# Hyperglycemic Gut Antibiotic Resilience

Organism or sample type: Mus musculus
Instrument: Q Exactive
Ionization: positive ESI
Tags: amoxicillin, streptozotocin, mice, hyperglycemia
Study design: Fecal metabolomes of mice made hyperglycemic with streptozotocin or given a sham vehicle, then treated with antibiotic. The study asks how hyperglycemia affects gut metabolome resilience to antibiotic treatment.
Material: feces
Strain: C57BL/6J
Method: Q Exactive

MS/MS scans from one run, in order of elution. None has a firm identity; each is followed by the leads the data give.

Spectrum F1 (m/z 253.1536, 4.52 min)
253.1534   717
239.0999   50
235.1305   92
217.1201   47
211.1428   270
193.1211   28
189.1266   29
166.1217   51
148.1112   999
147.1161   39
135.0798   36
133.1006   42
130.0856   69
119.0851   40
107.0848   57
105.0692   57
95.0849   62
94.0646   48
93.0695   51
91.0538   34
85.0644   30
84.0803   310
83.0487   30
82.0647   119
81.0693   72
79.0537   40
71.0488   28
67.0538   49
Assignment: Mass differences fit C2H2O to 211.1428. Fragments with one fitting formula: 166.1217 C10H16NO+, 148.1112 C10H14N+, 130.0856 C6H12NO2+, 107.0848 C8H11+, 105.0692 C8H9+, 95.0849 C7H11+, 93.0695 C7H9+, 84.0803 C5H10N+, 82.0647 C5H8N+, 81.0693 C6H9+. Tentative formulas, best first: C13H21N2O3+ (score 0.46, explains 88%).

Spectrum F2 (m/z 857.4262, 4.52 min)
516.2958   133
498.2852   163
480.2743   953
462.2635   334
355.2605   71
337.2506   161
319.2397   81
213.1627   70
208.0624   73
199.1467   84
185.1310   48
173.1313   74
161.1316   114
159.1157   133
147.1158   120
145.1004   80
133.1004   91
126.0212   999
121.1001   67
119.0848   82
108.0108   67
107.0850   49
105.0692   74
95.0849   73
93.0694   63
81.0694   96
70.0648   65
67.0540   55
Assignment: Fragments with one fitting formula: 173.1313 C13H17+, 161.1316 C12H17+, 159.1157 C12H15+, 147.1158 C11H15+, 145.1004 C11H13+, 133.1004 C10H13+, 121.1001 C9H13+, 119.0848 C9H11+, 105.0692 C8H9+, 95.0849 C7H11+, 93.0694 C7H9+, 81.0694 C6H9+, 70.0648 C4H8N+, 67.0540 C5H7+.

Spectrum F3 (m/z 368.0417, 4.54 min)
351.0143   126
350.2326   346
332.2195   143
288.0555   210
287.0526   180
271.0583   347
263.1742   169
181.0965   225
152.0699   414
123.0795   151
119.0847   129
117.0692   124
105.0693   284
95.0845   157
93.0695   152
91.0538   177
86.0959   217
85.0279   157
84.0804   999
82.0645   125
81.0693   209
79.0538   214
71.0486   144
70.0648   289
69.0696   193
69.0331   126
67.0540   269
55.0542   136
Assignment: Ion formula C15H14NO8S+; adduct and structure open. A better scan would help confirm this. Estimated probability 0.94.
Peak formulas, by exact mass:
  55.0542: C4H7+
  67.0540: C5H7+
  69.0331: C4H5O+
  69.0696: C5H9+
  71.0486: C4H7O+
  79.0538: C6H7+
  81.0693: C6H9+
  85.0279: C4H5O2+
  91.0538: C7H7+
  93.0695: C7H9+
  105.0693: C8H9+
  117.0692: C9H9+
  119.0847: C9H11+
  152.0699: C8H10NO2+
  271.0583: C15H11O5+
  287.0526: C15H11O6+
  351.0143: C15H11O8S+

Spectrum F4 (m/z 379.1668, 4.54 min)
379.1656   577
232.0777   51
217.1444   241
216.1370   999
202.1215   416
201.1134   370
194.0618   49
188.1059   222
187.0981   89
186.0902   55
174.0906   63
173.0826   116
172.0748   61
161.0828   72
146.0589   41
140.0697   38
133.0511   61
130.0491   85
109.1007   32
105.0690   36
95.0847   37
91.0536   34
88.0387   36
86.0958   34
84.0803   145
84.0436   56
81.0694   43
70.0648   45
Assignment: Tentative formulas, best first: C19H27N2O4S+ (score 0.62, explains 100%). If right, neutral C19H26N2O4S, [M+H]+. Assuming C19H27N2O4S+: assigned ions: 232.0777 C13H14NOS+, 216.1370 C14H18NO+, 202.1215 C13H16NO+, 194.0618 C10H12NOS+, 188.1059 C12H14NO+, 186.0902 C12H12NO+, 174.0906 C11H12NO+, 172.0748 C11H10NO+, 146.0589 C9H8NO+, 130.0491 C5H8NO3+, 84.0803 C5H10N+, 84.0436 C4H6NO+, 81.0694 C6H9+, 70.0648 C4H8N+.

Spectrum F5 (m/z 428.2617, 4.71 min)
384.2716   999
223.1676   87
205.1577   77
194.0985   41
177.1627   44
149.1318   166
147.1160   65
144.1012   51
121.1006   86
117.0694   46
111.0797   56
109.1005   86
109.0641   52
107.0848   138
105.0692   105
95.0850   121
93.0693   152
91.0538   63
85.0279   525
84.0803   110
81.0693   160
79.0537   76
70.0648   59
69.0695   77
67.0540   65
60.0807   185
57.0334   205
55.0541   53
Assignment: Mass differences fit CO2 to 384.2716. Tentative formulas, best first: C22H38NO7+ (score 0.85, explains 100%). Assuming C22H38NO7+: peaks explained: 384.2716 C21H38NO5+, 223.1676 C14H23O2+, 205.1577 C14H21O+, 177.1627 C13H21+, 149.1318 C11H17+, 147.1160 C11H15+, 121.1006 C9H13+, 117.0694 C9H9+, 111.0797 C7H11O+, 109.1005 C8H13+, 109.0641 C7H9O+, 107.0848 C8H11+, 105.0692 C8H9+, 95.0850 C7H11+, 93.0693 C7H9+, 91.0538 C7H7+, 85.0279 C4H5O2+, 81.0693 C6H9+, 79.0537 C6H7+, 69.0695 C5H9+, 67.0540 C5H7+, 57.0334 C3H5O+, 55.0541 C4H7+.

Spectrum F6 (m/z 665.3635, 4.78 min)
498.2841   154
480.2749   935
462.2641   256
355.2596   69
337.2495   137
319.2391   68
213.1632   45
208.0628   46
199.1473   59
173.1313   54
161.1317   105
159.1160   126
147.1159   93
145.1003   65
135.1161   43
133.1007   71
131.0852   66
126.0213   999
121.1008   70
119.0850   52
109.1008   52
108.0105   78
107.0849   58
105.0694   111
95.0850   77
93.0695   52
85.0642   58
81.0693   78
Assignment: C31H57N2O11S+; most likely C31H53NO11S as [M+NH4]+. No structure assigned. Class: Steroids and steroid derivatives. Estimated probability 0.82.
Peak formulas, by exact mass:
  81.0693: C6H9+
  85.0642: C5H9O+
  93.0695: C7H9+
  95.0850: C7H11+
  105.0694: C8H9+
  107.0849: C8H11+
  108.0105: C2H6NO2S+
  109.1008: C8H13+
  119.0850: C9H11+
  121.1008: C9H13+
  126.0213: C2H8NO3S+
  131.0852: C10H11+
  133.1007: C10H13+
  135.1161: C10H15+
  145.1003: C11H13+
  147.1159: C11H15+
  159.1160: C12H15+
  161.1317: C12H17+
  173.1313: C13H17+
  199.1473: C15H19+
  208.0628: C7H14NO4S+
  213.1632: C16H21+
  355.2596: C24H35O2+

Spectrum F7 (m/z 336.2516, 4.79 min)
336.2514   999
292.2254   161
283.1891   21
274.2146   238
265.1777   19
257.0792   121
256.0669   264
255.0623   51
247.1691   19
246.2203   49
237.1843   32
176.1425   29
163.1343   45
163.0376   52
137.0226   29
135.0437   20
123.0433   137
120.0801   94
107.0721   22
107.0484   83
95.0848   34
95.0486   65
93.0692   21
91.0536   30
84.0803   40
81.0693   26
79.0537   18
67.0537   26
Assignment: Ion formula C20H34NO3+; adduct and structure open. A better scan would help confirm this. Estimated probability 0.91.
Peak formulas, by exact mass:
  67.0537: C5H7+
  79.0537: C6H7+
  81.0693: C6H9+
  84.0803: C5H10N+
  91.0536: C7H7+
  93.0692: C7H9+
  95.0486: C6H7O+
  95.0848: C7H11+
  107.0484: C7H7O+
  120.0801: C8H10N+
  123.0433: C7H7O2+
  135.0437: C8H7O2+
  137.0226: C7H5O3+
  163.0376: C9H7O3+
  163.1343: C11H17N+•
  176.1425: C12H18N+
  237.1843: C15H25O2+
  246.2203: C17H28N+
  265.1777: C16H25O3+
  274.2146: C18H28NO+
  292.2254: C18H30NO2+
  336.2514: precursor

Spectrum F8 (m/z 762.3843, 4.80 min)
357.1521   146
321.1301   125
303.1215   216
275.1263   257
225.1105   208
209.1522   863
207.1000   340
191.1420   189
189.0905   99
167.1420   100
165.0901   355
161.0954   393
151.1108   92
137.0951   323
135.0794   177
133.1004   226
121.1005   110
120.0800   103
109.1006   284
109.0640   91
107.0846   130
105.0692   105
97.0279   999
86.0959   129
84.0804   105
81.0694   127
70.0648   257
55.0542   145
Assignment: Ion formula probably C36H60NO16+. Estimated probability 0.78.
Peak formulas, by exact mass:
  55.0542: C4H7+
  81.0694: C6H9+
  97.0279: C5H5O2+
  105.0692: C8H9+
  107.0846: C8H11+
  109.0640: C7H9O+
  109.1006: C8H13+
  121.1005: C9H13+
  133.1004: C10H13+
  135.0794: C9H11O+
  137.0951: C9H13O+
  151.1108: C10H15O+
  161.0954: C11H13O+
  165.0901: C10H13O2+
  167.1420: C11H19O+
  189.0905: C12H13O2+
  191.1420: C13H19O+
  207.1000: C12H15O3+
  209.1522: C13H21O2+
  225.1105: C12H17O4+
  275.1263: C16H19O4+
  303.1215: C17H19O5+
  321.1301: C17H21O6+
  357.1521: C17H25O8+

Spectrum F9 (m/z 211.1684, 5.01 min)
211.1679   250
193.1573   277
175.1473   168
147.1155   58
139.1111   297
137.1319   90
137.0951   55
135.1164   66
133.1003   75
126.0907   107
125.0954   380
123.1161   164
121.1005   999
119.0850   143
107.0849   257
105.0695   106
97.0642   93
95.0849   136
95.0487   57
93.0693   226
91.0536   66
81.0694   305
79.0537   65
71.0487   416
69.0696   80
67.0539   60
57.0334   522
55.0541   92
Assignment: C13H23O2+; most likely C13H22O2 as [M+H]+. No structure assigned. Estimated probability 0.87.
Peak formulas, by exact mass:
  55.0541: C4H7+
  57.0334: C3H5O+
  67.0539: C5H7+
  69.0696: C5H9+
  71.0487: C4H7O+
  79.0537: C6H7+
  81.0694: C6H9+
  91.0536: C7H7+
  93.0693: C7H9+
  95.0487: C6H7O+
  95.0849: C7H11+
  97.0642: C6H9O+
  105.0695: C8H9+
  107.0849: C8H11+
  121.1005: C9H13+
  123.1161: C9H15+
  125.0954: C8H13O+
  133.1003: C10H13+
  135.1164: C10H15+
  137.0951: C9H13O+
  137.1319: C10H17+
  139.1111: C9H15O+
  147.1155: C11H15+
  175.1473: C13H19+
  193.1573: C13H21O+
  211.1679: precursor

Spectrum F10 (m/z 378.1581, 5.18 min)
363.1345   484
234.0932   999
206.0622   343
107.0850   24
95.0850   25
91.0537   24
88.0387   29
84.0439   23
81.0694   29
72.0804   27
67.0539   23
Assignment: Not annotated.

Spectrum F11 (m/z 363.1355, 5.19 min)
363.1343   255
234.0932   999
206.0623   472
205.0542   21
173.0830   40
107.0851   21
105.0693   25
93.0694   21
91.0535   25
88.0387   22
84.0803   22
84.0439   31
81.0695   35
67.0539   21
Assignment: Ion formula probably C18H23N2O4S+. Estimated probability 0.82.
Peak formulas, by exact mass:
  206.0623: C11H12NOS+
  234.0932: C13H16NOS+
  363.1343: precursor

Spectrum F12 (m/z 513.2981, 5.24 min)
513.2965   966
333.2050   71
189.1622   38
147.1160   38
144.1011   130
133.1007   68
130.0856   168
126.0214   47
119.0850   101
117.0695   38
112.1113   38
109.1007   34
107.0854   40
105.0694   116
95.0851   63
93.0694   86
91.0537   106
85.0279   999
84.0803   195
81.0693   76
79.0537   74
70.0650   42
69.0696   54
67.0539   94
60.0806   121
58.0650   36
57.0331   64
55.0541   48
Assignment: Ion formula probably C26H45N2O6S+. This ion alone may not settle the call. Estimated probability 0.72.
Peak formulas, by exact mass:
  55.0541: C4H7+
  57.0331: C3H5O+
  60.0806: C3H10N+
  67.0539: C5H7+
  69.0696: C5H9+
  70.0650: C4H8N+
  79.0537: C6H7+
  81.0693: C6H9+
  84.0803: C5H10N+
  85.0279: C4H5O2+
  91.0537: C7H7+
  93.0694: C7H9+
  95.0851: C7H11+
  105.0694: C8H9+
  107.0854: C8H11+
  119.0850: C9H11+
  126.0214: C2H8NO3S+
  130.0856: C6H12NO2+
  133.1007: C10H13+
  144.1011: C7H14NO2+
  333.2050: C20H29O4+
  513.2965: precursor

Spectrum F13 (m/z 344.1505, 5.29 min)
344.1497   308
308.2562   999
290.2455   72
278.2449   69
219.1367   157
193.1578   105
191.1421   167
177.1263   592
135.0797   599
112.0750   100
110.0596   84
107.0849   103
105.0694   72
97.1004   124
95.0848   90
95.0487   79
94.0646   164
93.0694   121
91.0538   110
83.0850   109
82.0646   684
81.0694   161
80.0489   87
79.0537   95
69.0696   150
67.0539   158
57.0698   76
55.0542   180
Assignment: Ion formula probably C16H26NO5S+. A better scan would help confirm this. Estimated probability 0.72.
Peak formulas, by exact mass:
  55.0542: C4H7+
  57.0698: C4H9+
  67.0539: C5H7+
  69.0696: C5H9+
  79.0537: C6H7+
  80.0489: C5H6N+
  81.0694: C6H9+
  82.0646: C5H8N+
  83.0850: C6H11+
  91.0538: C7H7+
  93.0694: C7H9+
  94.0646: C6H8N+
  95.0487: C6H7O+
  95.0848: C7H11+
  97.1004: C7H13+
  105.0694: C8H9+
  107.0849: C8H11+
  110.0596: C6H8NO+
  112.0750: C6H10NO+
  135.0797: C9H11O+
  177.1263: C12H17O+
  191.1421: C13H19O+
  193.1578: C13H21O+
  219.1367: C14H19O2+
  344.1497: precursor

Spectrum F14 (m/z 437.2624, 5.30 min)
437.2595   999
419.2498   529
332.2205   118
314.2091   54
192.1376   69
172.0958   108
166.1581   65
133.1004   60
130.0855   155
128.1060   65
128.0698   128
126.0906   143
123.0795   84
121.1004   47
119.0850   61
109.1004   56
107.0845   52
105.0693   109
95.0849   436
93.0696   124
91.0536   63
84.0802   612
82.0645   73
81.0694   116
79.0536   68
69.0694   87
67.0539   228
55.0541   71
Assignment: Ion formula probably C23H37N2O6+. Estimated probability 0.83.
Peak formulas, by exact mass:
  55.0541: C4H7+
  67.0539: C5H7+
  69.0694: C5H9+
  79.0536: C6H7+
  81.0694: C6H9+
  82.0645: C5H8N+
  84.0802: C5H10N+
  91.0536: C7H7+
  93.0696: C7H9+
  95.0849: C7H11+
  105.0693: C8H9+
  107.0845: C8H11+
  109.1004: C8H13+
  119.0850: C9H11+
  121.1004: C9H13+
  123.0795: C8H11O+
  126.0906: C7H12NO+
  128.0698: C6H10NO2+
  128.1060: C7H14NO+
  130.0855: C6H12NO2+
  133.1004: C10H13+
  166.1581: C11H20N+
  172.0958: C8H14NO3+
  192.1376: C12H18NO+
  314.2091: C20H28NO2+
  332.2205: C20H30NO3+
  437.2595: precursor

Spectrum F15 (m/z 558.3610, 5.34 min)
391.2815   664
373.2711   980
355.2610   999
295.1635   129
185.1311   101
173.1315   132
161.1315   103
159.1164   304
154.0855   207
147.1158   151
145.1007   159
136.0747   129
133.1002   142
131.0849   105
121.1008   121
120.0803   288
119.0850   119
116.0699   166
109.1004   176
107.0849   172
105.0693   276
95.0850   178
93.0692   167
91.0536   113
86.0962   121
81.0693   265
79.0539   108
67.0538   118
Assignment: Ion formula C29H52NO9+; adduct and structure open. Class: Steroids and steroid derivatives. Estimated probability 1.00.
Peak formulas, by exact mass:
  67.0538: C5H7+
  79.0539: C6H7+
  81.0693: C6H9+
  91.0536: C7H7+
  93.0692: C7H9+
  95.0850: C7H11+
  105.0693: C8H9+
  107.0849: C8H11+
  109.1004: C8H13+
  119.0850: C9H11+
  121.1008: C9H13+
  131.0849: C10H11+
  133.1002: C10H13+
  145.1007: C11H13+
  147.1158: C11H15+
  154.0855: C8H12NO2+
  159.1164: C12H15+
  161.1315: C12H17+
  173.1315: C13H17+
  185.1311: C14H17+
  391.2815: C24H39O4+

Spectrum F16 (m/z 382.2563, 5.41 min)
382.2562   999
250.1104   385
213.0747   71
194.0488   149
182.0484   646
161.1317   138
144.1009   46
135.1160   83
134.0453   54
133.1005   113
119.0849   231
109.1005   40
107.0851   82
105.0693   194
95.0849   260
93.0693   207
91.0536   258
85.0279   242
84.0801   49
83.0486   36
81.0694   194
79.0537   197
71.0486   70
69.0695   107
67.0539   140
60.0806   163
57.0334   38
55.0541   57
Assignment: Ion formula C21H36NO5+; adduct and structure open. A better scan would help confirm this. Estimated probability 0.95.
Peak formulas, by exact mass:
  55.0541: C4H7+
  57.0334: C3H5O+
  60.0806: C3H10N+
  67.0539: C5H7+
  69.0695: C5H9+
  71.0486: C4H7O+
  79.0537: C6H7+
  81.0694: C6H9+
  83.0486: C5H7O+
  84.0801: C5H10N+
  85.0279: C4H5O2+
  91.0536: C7H7+
  93.0693: C7H9+
  95.0849: C7H11+
  105.0693: C8H9+
  107.0851: C8H11+
  109.1005: C8H13+
  119.0849: C9H11+
  133.1005: C10H13+
  135.1160: C10H15+
  144.1009: C7H14NO2+
  161.1317: C12H17+
  213.0747: C10H13O5+
  382.2562: precursor

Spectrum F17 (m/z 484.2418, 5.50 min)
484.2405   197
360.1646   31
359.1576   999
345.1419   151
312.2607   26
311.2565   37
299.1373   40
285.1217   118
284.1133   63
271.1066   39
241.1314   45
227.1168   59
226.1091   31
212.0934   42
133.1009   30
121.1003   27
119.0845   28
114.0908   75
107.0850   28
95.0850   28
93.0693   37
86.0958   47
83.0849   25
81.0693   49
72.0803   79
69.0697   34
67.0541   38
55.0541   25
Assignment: Ion formula probably C26H34N3O6+. This spectrum alone may not be enough to confirm it. Estimated probability 0.51.
Peak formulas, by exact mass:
  72.0803: C4H10N+
  81.0693: C6H9+
  86.0958: C5H12N+
  114.0908: C6H12NO+
  227.1168: C14H15N2O+
  241.1314: C15H17N2O+
  285.1217: C16H17N2O3+
  299.1373: C17H19N2O3+
  345.1419: C18H21N2O5+
  359.1576: C19H23N2O5+
  484.2405: precursor

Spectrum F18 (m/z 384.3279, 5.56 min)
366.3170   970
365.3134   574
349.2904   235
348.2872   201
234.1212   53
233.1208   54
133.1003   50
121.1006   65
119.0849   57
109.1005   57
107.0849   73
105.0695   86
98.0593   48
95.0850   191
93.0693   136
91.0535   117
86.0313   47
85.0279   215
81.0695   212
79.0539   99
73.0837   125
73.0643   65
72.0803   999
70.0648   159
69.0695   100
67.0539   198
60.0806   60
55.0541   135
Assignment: Ion formula probably C22H43N2O3+. The selected precursor is its M+1 isotope peak. Estimated probability 0.74.

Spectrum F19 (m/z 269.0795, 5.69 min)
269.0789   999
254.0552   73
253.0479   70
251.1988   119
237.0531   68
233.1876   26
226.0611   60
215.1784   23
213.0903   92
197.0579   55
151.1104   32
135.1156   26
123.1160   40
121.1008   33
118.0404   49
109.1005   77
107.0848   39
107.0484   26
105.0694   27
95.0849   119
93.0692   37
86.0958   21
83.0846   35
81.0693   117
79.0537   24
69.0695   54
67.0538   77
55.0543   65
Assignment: Mass differences fit CH4O to 237.0531. Fragments with one fitting formula: 109.1005 C8H13+, 107.0848 C8H11+, 107.0484 C7H7O+, 105.0694 C8H9+, 95.0849 C7H11+, 93.0692 C7H9+, 86.0958 C5H12N+, 83.0846 C6H11+, 81.0693 C6H9+, 79.0537 C6H7+, 69.0695 C5H9+, 67.0538 C5H7+, 55.0543 C4H7+.
